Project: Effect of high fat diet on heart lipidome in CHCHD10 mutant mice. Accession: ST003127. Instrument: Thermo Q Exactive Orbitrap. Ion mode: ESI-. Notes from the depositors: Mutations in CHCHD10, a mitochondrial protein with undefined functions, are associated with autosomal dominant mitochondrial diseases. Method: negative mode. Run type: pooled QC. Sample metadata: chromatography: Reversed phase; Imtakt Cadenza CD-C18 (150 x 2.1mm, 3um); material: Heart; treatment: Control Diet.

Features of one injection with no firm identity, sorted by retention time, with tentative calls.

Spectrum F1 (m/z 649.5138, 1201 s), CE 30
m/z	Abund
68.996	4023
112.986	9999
Ion formula probably C36H70N2NaO6-. Another ion of the same compound would help confirm this. Estimated probability 0.86.
Peaks:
  68.996: CH2NaO2-
  112.986: C2H2NaO4-

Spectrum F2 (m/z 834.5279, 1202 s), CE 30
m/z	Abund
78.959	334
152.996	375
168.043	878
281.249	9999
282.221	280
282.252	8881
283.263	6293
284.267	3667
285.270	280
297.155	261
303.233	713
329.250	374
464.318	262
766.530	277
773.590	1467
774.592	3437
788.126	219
Probably PS 40:6, C46H78NO10P, as [M-H]-. Some main peaks are unassigned, so the spectrum may be mixed. The spectrum may be mixed.

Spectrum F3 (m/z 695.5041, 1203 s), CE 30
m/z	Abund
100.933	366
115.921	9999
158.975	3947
Reads as inorganic or metal-containing ion. Estimated probability 0.80.

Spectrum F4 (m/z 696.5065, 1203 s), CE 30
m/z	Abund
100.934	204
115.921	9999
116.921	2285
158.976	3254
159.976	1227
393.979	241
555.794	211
Reads as inorganic or metal-containing ion. Estimated probability 0.80.

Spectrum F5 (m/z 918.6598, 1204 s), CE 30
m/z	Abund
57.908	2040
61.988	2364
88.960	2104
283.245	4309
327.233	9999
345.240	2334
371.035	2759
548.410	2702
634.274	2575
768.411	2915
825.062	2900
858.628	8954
Ion formula probably C53H93NO9P-. Some main peaks are unassigned, so the spectrum may be mixed.

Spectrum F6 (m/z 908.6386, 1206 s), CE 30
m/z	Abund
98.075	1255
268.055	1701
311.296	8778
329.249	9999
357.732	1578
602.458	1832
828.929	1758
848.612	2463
Ion formula probably C51H91NO10P-. Class: Glycerophospholipids. Estimated probability 0.85.
Peaks:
  311.296: C20H39O2-
  329.249: C22H33O2-

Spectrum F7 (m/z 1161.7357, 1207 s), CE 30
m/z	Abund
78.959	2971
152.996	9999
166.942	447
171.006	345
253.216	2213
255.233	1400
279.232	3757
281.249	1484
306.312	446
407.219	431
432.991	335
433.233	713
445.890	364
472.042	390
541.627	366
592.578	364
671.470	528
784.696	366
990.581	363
Ion formula probably C61H111O16P2-. Class: Glycerophospholipids. Estimated probability 0.59.
Peaks:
  78.959: O3P-
  152.996: C3H6O5P-
  253.216: C16H29O2-
  255.233: C16H31O2-
  279.232: C18H31O2-
  281.249: C18H33O2-
  407.219: C19H36O7P-

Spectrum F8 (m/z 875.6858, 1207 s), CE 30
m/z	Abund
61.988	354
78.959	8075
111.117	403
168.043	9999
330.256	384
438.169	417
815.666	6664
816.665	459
Probably SM 42:1;O3, C47H95N2O7P, as [M+HCOO]-. Estimated probability 0.83.
Peaks:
  78.959: O3P-
  111.117: C8H15-
  168.043: C4H11NO4P-
  815.666: C46H92N2O7P- loss of C2H4O2
